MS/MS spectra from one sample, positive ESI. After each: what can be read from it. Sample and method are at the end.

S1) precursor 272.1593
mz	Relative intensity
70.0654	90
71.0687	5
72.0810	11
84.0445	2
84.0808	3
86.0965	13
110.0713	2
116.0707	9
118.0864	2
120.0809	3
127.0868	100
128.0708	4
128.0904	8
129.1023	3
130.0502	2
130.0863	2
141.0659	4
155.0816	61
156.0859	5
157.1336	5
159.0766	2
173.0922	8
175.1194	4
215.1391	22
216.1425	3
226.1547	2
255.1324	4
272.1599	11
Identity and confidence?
[M+H]+ of C12H21N3O4; a weak lead is Gly-Pro-Val, CC(C)C(NC(=O)C1CCCN1C(=O)CN)C(=O)O or something close to it. Elutes at 33 s.
Fragment ions: 272.1599 C12H22N3O4+ precursor; 255.1324 C12H19N2O4+ (NH3 lost); 215.1391 C10H19N2O3+ (C2H3NO lost); 173.0922 C7H13N2O3+ (C5H9NO lost); 157.1336 C8H17N2O+ (C4H5NO3 lost); 155.0816 C7H11N2O2+ (C5H11NO2 lost); 141.0659 C6H9N2O2+ (C6H13NO2 lost); 127.0868 C6H11N2O+ (C6H11NO3 lost); 116.0707 C5H10NO2+ (C7H12N2O2 lost); 86.0965 C5H12N+ (C7H10N2O4 lost); 72.0810 C4H10N+; 70.0654 C4H8N+
Structure candidates for C12H21N3O4 [M+H]+, most likely first: 0.67 Gly-Pro-Val, CC(C)C(NC(=O)C1CCCN1C(=O)CN)C(=O)O; 0.33 something else

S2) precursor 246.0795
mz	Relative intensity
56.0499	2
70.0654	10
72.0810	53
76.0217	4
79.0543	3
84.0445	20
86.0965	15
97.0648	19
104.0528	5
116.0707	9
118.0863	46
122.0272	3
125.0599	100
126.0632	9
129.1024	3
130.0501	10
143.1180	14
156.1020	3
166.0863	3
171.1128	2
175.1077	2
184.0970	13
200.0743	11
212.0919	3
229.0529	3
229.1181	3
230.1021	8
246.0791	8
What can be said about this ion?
Likely formula C10H15NO4S ([M+H]+, ion C10H16NO4S+). Elutes at 34 s.
Fragment ions: 246.0791 C10H16NO4S+ precursor; 200.0743 C9H14NO2S+ (CH2O2 lost); 184.0970 C9H14NO3+ (CH2OS lost); 130.0501 C5H8NO3+ (C5H8OS lost); 125.0599 C7H9O2+ (C3H7NO2S lost); 118.0863 C5H12NO2+ (C5H4O2S lost); 116.0707 C5H10NO2+ (C5H6O2S lost); 104.0528 C4H10NS+ (C6H6O4 lost); 97.0648 C6H9O+ (C4H7NO3S lost); 86.0965 C5H12N+ (C5H4O4S lost); 84.0445 C4H6NO+ (C6H10O3S lost); 72.0810 C4H10N+ (C6H6O4S lost); 70.0654 C4H8N+ (C6H8O4S lost)

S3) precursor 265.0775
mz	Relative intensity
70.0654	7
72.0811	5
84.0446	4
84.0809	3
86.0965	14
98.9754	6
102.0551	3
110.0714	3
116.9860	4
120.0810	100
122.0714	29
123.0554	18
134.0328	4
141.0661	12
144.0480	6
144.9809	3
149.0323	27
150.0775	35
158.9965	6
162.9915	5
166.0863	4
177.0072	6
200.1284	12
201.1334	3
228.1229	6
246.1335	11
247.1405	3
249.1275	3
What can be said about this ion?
Tentatively Thymidine, Cc1cn(C2CC(O)C(CO)O2)c(=O)[nH]c1=O (C10H14N2O5, [M+Na]+). Elutes at 35 s.
Fragment ions: 150.0775 C5H12NO4+ (C5H2NNaO lost); 149.0323 C5H6N2NaO2+ (C5H8O3 lost); 123.0554 C6H7N2O+ (C4H7NaO4 lost); 120.0810 C8H10N+ (C2H4NNaO5 lost); 86.0965 C5H12N+ (C5H2NNaO5 lost); 72.0811 C4H10N+ (C6H4NNaO5 lost); 70.0654 C4H8N+ (C6H6NNaO5 lost)
Structure candidates for C10H14N2O5 [M+Na]+, most likely first: 0.69 Thymidine, Cc1cn(C2CC(O)C(CO)O2)c(=O)[nH]c1=O; 0.07 Cc1cn(C2OCC(O)C2CO)c(=O)nc1O; 0.24 something else

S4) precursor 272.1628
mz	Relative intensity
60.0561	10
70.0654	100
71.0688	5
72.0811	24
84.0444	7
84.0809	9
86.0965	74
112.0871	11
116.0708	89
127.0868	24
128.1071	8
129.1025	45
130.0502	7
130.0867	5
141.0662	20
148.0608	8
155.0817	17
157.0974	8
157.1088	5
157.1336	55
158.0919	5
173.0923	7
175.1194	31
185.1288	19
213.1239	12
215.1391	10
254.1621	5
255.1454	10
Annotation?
Small ions: 130.0502 C5H8NO3+, 116.0708 C5H10NO2+, 86.0965 C5H12N+, 84.0809 C5H10N+, 84.0444 C4H6NO+, 72.0811 C4H10N+, 70.0654 C4H8N+. Ranked ion formulas (unconfirmed): C17H22NO2+, score 0.34. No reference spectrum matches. Elutes at 43 s.

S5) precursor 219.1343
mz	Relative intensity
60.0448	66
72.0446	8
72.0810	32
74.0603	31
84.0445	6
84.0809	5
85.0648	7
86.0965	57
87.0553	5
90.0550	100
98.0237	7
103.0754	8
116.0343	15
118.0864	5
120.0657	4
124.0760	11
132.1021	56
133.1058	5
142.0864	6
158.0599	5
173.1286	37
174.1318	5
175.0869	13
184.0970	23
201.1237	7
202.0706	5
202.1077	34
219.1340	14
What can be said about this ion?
[M+H]+ of C9H18N2O4; a weak lead is Serylleucine, CC(C)CC(NC(=O)C(N)CO)C(=O)O or something close to it. Elutes at 44 s.
Fragment ions: 219.1340 C9H19N2O4+ precursor; 202.1077 C9H16NO4+ (NH3 lost); 201.1237 C9H17N2O3+ (H2O lost); 184.0970 C9H14NO3+ (H2O + NH3 lost); 173.1286 C8H17N2O2+ (CH2O2 lost); 142.0864 C7H12NO2+ (C2H7NO2 lost); 132.1021 C6H14NO2+ (C3H5NO2 lost); 124.0760 C7H10NO+ (C2H9NO3 lost); 120.0657 C4H10NO3+ (C5H9NO lost); 118.0864 C5H12NO2+ (C4H7NO2 lost); 116.0343 C4H6NO3+ (C5H13NO lost); 103.0754 C5H11O2+ (C4H8N2O2 lost); 98.0237 C4H4NO2+ (C5H15NO2 lost); 90.0550 C3H8NO2+ (C6H11NO2 lost); 87.0553 C3H7N2O+ (C6H12O3 lost); 86.0965 C5H12N+ (C4H7NO4 lost); 85.0648 C5H9O+ (C4H10N2O3 lost); 84.0809 C5H10N+ (C4H9NO4 lost); 84.0445 C4H6NO+ (C5H13NO3 lost); 74.0603 C3H8NO+ (C6H11NO3 lost); 72.0810 C4H10N+ (C5H9NO4 lost); 72.0446 C3H6NO+ (C6H13NO3 lost); 60.0448 C2H6NO+ (C7H13NO3 lost)
Structure candidates for C9H18N2O4 [M+H]+, most likely first: 0.20 Serylleucine, CC(C)CC(NC(=O)C(N)CO)C(=O)O; 0.19 Ser-Ile, CCC(C)C(NC(=O)C(N)CO)C(=O)O; 0.61 something else

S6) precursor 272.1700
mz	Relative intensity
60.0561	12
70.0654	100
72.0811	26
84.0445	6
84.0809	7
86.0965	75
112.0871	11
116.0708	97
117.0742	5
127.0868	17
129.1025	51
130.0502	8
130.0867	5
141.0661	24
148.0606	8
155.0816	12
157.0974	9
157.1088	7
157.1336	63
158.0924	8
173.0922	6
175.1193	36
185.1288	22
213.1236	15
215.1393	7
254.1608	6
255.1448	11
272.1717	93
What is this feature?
Likely formula C11H21N5O3 ([M+H]+, ion C11H22N5O3+). Elutes at 44 s.
Fragment ions: 272.1717 C11H22N5O3+ precursor; 255.1448 C11H19N4O3+ (NH3 lost); 254.1608 C11H20N5O2+ (H2O lost); 215.1393 C10H19N2O3+ (CH3N3 lost); 213.1236 C10H17N2O3+ (CH5N3 lost); 185.1288 C9H17N2O2+ (C2H5N3O lost); 175.1193 C6H15N4O2+ (C5H7NO lost); 173.0922 C7H13N2O3+ (C4H9N3 lost); 158.0924 C6H12N3O2+ (C5H10N2O lost); 157.1336 C8H17N2O+ (C3H5N3O2 lost); 157.1088 C6H13N4O+ (C5H9NO2 lost); 157.0974 C7H13N2O2+ (C4H9N3O lost); 155.0816 C7H11N2O2+ (C4H11N3O lost); 148.0606 C6H6N5+ (C5H16O3 lost); 141.0661 C6H9N2O2+ (C5H13N3O lost); 130.0867 C6H12NO2+ (C5H10N4O lost); 130.0502 C5H8NO3+ (C6H14N4 lost); 129.1025 C6H13N2O+ (C5H9N3O2 lost); 127.0868 C6H11N2O+ (C5H11N3O2 lost); 116.0708 C5H10NO2+ (C6H12N4O lost); 112.0871 C5H10N3+ (C6H12N2O3 lost); 86.0965 C5H12N+ (C6H10N4O3 lost); 84.0809 C5H10N+ (C6H12N4O3 lost); 84.0445 C4H6NO+ (C7H16N4O2 lost); 72.0811 C4H10N+; 70.0654 C4H8N+

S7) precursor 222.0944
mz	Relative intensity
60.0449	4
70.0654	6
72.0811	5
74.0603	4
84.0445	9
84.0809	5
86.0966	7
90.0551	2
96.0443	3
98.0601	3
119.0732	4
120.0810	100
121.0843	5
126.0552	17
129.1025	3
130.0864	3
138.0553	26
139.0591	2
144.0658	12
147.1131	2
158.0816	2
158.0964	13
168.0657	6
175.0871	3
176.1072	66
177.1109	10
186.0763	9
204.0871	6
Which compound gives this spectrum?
Small ions: 158.0964 C11H12N+, 120.0810 C8H10N+, 84.0445 C4H6NO+, 72.0811 C4H10N+, 70.0654 C4H8N+. Ranked ion formulas (unconfirmed): C12H16NOS+, score 0.48. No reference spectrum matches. Elutes at 44 s.

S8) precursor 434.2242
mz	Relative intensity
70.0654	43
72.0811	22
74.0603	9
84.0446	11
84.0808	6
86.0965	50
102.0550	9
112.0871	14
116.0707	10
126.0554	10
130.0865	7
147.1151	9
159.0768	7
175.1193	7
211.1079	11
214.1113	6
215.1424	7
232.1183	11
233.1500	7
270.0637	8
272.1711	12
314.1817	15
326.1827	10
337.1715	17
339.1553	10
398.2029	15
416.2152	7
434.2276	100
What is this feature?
Likely formula C17H31N5O8 ([M+H]+, ion C17H32N5O8+). Elutes at 44 s.
Fragment ions: 434.2276 C17H32N5O8+ precursor; 416.2152 C17H30N5O7+ (H2O lost); 398.2029 C17H28N5O6+ (2 H2O lost); 339.1553 C16H23N2O6+ (CH9N3O2 lost); 337.1715 C12H25N4O7+ (C5H7NO lost); 272.1711 C11H22N5O3+ (C6H10O5 lost); 233.1500 C10H21N2O4+; 211.1079 C10H15N2O3+; 175.1193 C6H15N4O2+; 159.0768 C6H11N2O3+; 130.0865 C6H12NO2+; 126.0554 C6H8NO2+; 116.0707 C5H10NO2+; 112.0871 C5H10N3+; 102.0550 C4H8NO2+; 86.0965 C5H12N+; 84.0808 C5H10N+; 84.0446 C4H6NO+; 74.0603 C3H8NO+; 72.0811 C4H10N+; 70.0654 C4H8N+
Structure candidates for C17H31N5O8 [M+H]+, most likely first: 0.15 N=C(N)NCCCC(NCC(=O)C(O)C(O)C(O)CO)C(=O)N1CCCC1C(=O)O (in silico); 0.85 something else

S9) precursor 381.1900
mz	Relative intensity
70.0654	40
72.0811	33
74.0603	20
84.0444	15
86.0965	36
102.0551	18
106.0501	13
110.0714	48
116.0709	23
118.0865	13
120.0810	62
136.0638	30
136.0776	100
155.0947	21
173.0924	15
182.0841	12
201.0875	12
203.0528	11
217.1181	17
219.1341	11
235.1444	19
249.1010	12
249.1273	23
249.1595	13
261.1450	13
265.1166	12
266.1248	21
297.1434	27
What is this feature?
Likely formula C15H28N2O9 ([M+H]+, ion C15H29N2O9+). This scan alone may not settle the call. Elutes at 44 s.
Fragment ions: 297.1434 C14H21N2O5+ (CH8O4 lost); 266.1248 C10H20NO7+ (C5H9NO2 lost); 265.1166 C13H17N2O4+ (C2H12O5 lost); 261.1450 C11H21N2O5+ (C4H8O4 lost); 249.1595 C14H21N2O2+ (CH8O7 lost); 235.1444 C13H19N2O2+ (C2H10O7 lost); 219.1341 C9H19N2O4+ (C6H10O5 lost); 217.1181 C9H17N2O4+ (C6H12O5 lost); 203.0528 C3H11N2O8+ (C12H18O lost); 201.0875 C8H13N2O4+ (C7H16O5 lost); 173.0924 C7H13N2O3+; 120.0810 C8H10N+; 118.0865 C5H12NO2+; 116.0709 C5H10NO2+; 106.0501 C3H8NO3+; 102.0551 C4H8NO2+; 86.0965 C5H12N+; 84.0444 C4H6NO+; 74.0603 C3H8NO+; 72.0811 C4H10N+; 70.0654 C4H8N+

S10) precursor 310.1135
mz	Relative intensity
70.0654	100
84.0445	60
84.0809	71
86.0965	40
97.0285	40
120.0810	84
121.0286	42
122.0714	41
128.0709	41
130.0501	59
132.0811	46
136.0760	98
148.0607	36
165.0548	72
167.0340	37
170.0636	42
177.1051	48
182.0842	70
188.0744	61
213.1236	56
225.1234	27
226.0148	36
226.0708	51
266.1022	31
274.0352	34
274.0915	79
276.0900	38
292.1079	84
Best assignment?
Best ion formula, uncertain: C11H20NO9+. Elutes at 45 s.
Fragment ions: 274.0915 C11H16NO7+ (2 H2O lost); 226.0708 C10H12NO5+ (CH8O4 lost); 167.0340 C8H7O4+ (C3H13NO5 lost); 165.0548 C9H9O3+ (C2H11NO6 lost); 148.0607 C5H10NO4+ (C6H10O5 lost); 136.0760 C8H10NO+ (C3H10O8 lost); 132.0811 C9H10N+ (C2H10O9 lost); 130.0501 C5H8NO3+ (C6H12O6 lost); 128.0709 C6H10NO2+ (C5H10O7 lost); 121.0286 C7H5O2+ (C4H15NO7 lost); 120.0810 C8H10N+ (C3H10O9 lost); 97.0285 C5H5O2+; 86.0965 C5H12N+; 84.0809 C5H10N+; 84.0445 C4H6NO+; 70.0654 C4H8N+
Structure candidates for C11H19NO9 [M+H]+, most likely first: 0.10 O=C(O)CCC(NCC(=O)C(O)C(O)C(O)CO)C(=O)O; 0.90 something else

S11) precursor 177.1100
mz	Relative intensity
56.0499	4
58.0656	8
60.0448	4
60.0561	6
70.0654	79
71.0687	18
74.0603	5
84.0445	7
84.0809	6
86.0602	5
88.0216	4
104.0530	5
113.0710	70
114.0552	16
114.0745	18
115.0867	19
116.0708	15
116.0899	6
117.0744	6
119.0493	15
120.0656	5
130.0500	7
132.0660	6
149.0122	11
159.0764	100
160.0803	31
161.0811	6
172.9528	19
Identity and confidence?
Small ions: 132.0660 C5H10NO3+, 120.0656 C4H10NO3+, 116.0708 C5H10NO2+, 115.0867 C5H11N2O+, 84.0809 C5H10N+, 70.0654 C4H8N+, 58.0656 C3H8N+. Formula: undetermined. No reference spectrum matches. Elutes at 47 s.

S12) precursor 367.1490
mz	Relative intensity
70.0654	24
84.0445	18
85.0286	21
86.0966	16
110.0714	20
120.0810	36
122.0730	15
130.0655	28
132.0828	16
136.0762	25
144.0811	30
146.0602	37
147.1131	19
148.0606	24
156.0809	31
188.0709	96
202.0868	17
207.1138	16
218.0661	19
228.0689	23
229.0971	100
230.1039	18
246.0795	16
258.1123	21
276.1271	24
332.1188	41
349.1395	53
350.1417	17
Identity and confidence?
[M+H]+ of C17H22N2O7; probably 1-beta-D-Glucopyranosyl-L-tryptophan, NC(Cc1cn(C2OC(CO)C(O)C(O)C2O)c2ccccc12)C(=O)O or a near isomer. Elutes at 48 s.
Fragment ions: 349.1395 C17H21N2O6+ (H2O lost); 258.1123 C15H16NO3+ (C2H7NO4 lost); 230.1039 C10H16NO5+ (C7H7NO2 lost); 229.0971 C13H13N2O2+ (C4H10O5 lost); 218.0661 C8H12NO6+ (C9H11NO lost); 207.1138 C11H15N2O2+ (C6H8O5 lost); 202.0868 C12H12NO2+ (C5H11NO5 lost); 188.0709 C11H10NO2+ (C6H13NO5 lost); 156.0809 C11H10N+; 148.0606 C5H10NO4+; 147.1131 C6H15N2O2+; 146.0602 C9H8NO+; 144.0811 C10H10N+; 136.0762 C8H10NO+; 130.0655 C9H8N+; 120.0810 C8H10N+; 86.0966 C5H12N+; 85.0286 C4H5O2+; 84.0445 C4H6NO+; 70.0654 C4H8N+
Structure candidates for C17H22N2O7 [M+H]+, most likely first: 0.30 Tryptophan 2-C-mannoside, NC(Cc1c(C2OC(CO)C(O)C(O)C2O)[nH]c2ccccc12)C(=O)O; 0.22 1-beta-D-Glucopyranosyl-L-tryptophan, NC(Cc1cn(C2OC(CO)C(O)C(O)C2O)c2ccccc12)C(=O)O; 0.03 O=C(O)C1Cc2c([nH]c3ccccc23)C(C(O)C(O)C(O)C(O)CO)N1; 0.45 something else

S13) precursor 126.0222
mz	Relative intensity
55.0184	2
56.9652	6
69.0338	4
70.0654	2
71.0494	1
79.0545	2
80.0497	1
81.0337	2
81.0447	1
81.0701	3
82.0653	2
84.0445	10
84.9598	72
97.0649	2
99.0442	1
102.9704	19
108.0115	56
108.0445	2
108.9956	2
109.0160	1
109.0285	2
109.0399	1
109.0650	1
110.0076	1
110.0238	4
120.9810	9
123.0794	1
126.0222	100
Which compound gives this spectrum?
Ion formula C2H8NO3S+; adduct and structure open. Elutes at 48 s.

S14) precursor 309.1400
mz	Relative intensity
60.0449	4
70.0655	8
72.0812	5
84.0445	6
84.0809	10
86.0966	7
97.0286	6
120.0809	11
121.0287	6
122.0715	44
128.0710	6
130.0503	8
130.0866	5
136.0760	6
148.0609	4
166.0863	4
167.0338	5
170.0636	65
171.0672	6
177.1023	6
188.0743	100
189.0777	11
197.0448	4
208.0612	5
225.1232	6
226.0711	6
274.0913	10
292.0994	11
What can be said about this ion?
Tentatively Cc1ncc(C[n+]2c(CCO)sc(CCO)c2C)c(N)n1 (C14H21N4O2S, [M]+). Elutes at 51 s.
Fragment ions: 188.0743 C8H14NO2S+ (C6H7N3 lost); 177.1023 C10H13N2O+ (C4H8N2OS lost); 170.0636 C8H12NOS+ (C6H9N3O lost); 136.0760 C8H10NO+ (C6H11N3OS lost); 130.0866 C6H12NO2+ (C8H9N3S lost); 128.0710 C6H10NO2+ (C8H11N3S lost); 122.0715 C6H8N3+ (C8H13NO2S lost); 121.0287 C7H5O2+ (C7H16N4S lost); 120.0809 C8H10N+ (C6H11N3O2S lost); 97.0286 C5H5O2+; 86.0966 C5H12N+; 84.0809 C5H10N+; 84.0445 C4H6NO+; 72.0812 C4H10N+; 70.0655 C4H8N+
Structure candidates for C14H21N4O2S [M]+, most likely first: 0.54 Cc1ncc(C[n+]2c(CCO)sc(CCO)c2C)c(N)n1; 0.03 Cc1ncc(C[n+]2c(C(C)O)sc(CCO)c2C)c(N)n1; 0.43 something else

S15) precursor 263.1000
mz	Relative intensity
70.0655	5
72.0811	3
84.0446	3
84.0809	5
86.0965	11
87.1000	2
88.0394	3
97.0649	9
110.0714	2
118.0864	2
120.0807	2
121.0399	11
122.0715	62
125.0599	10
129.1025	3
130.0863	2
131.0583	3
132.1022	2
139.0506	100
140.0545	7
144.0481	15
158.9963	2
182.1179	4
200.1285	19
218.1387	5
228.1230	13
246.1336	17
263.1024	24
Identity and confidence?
Small ions: 86.0965 C5H12N+, 70.0655 C4H8N+. Formula: undetermined. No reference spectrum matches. Elutes at 52 s.

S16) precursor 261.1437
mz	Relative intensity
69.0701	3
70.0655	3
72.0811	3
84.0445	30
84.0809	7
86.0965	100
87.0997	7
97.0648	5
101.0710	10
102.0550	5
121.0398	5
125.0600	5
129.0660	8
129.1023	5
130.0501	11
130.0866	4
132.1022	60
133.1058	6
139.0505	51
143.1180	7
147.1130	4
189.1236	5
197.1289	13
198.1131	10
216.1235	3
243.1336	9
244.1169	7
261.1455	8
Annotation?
[M+H]+ of C11H20N2O5; probably gamma-Glutamylleucine, CC(C)CC(NC(=O)CCC(N)C(=O)O)C(=O)O or a near isomer. Elutes at 54 s.
Fragment ions: 261.1455 C11H21N2O5+ precursor; 244.1169 C11H18NO5+ (NH3 lost); 243.1336 C11H19N2O4+ (H2O lost); 198.1131 C10H16NO3+ (CH5NO2 lost); 197.1289 C10H17N2O2+ (CH2O2 + H2O lost); 189.1236 C8H17N2O3+ (C3H4O2 lost); 143.1180 C7H15N2O+ (C4H6O4 lost); 139.0505 C6H7N2O2+ (C5H14O3 lost); 132.1022 C6H14NO2+ (C5H7NO3 lost); 130.0501 C5H8NO3+ (C6H13NO2 lost); 129.1023 C6H13N2O+ (C5H8O4 lost); 129.0660 C5H9N2O2+ (C6H12O3 lost); 125.0600 C7H9O2+ (C4H12N2O3 lost); 121.0398 C6H5N2O+ (C5H16O4 lost); 102.0550 C4H8NO2+ (C7H13NO3 lost); 101.0710 C4H9N2O+ (C7H12O4 lost); 97.0648 C6H9O+ (C5H12N2O4 lost); 86.0965 C5H12N+ (C6H9NO5 lost); 84.0809 C5H10N+ (C6H11NO5 lost); 84.0445 C4H6NO+ (C7H15NO4 lost)
Structure candidates for C11H20N2O5 [M+H]+, most likely first: 0.18 gamma-Glutamylleucine, CC(C)CC(NC(=O)CCC(N)C(=O)O)C(=O)O; 0.17 gamma-Glu-Ile, CCC(C)C(NC(=O)CCC(N)C(=O)O)C(=O)O; 0.65 something else

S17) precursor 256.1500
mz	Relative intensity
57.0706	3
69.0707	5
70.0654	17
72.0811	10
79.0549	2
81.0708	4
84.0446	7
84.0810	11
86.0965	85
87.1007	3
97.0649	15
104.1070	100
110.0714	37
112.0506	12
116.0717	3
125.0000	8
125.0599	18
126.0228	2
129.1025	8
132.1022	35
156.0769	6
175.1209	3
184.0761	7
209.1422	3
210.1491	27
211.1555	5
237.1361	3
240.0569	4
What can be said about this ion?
Small ions: 104.1070 C5H14NO+, 86.0965 C5H12N+, 84.0810 C5H10N+, 84.0446 C4H6NO+, 72.0811 C4H10N+, 70.0654 C4H8N+, 69.0707 C5H9+. Formula: undetermined. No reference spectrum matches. Elutes at 54 s.

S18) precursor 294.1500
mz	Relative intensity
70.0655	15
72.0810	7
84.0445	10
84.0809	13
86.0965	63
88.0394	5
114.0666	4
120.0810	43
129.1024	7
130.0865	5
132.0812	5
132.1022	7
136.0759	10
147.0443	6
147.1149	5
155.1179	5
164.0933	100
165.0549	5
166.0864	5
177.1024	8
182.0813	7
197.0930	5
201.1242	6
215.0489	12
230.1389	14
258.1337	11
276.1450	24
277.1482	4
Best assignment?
Small ions: 120.0810 C8H10N+, 88.0394 C3H6NO2+, 86.0965 C5H12N+, 84.0809 C5H10N+, 84.0445 C4H6NO+, 72.0810 C4H10N+, 70.0655 C4H8N+. Formula: undetermined. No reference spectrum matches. Elutes at 61 s.

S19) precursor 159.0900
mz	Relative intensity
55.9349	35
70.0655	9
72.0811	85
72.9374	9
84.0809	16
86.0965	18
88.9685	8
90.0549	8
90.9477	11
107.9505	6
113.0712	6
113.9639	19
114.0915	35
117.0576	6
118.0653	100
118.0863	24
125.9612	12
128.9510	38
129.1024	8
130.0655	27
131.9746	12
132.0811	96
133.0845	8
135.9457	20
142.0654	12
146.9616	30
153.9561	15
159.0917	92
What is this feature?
Ion formula C10H11N2+; adduct and structure open. Elutes at 61 s.

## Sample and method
Source: Mus musculus
Instrument: Q Exactive
Study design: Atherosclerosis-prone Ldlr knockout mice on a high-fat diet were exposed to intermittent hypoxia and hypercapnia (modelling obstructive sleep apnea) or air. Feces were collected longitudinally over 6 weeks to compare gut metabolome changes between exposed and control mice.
Health: obstructive sleep apnea model
Genotype: Ldlr knockout
Treatment: intermittent hypoxia and hypercapnia
Material: feces
Medium: high-fat diet
Time: age 14.5 weeks
Method: RPLC positive mode Q Exactive
Project: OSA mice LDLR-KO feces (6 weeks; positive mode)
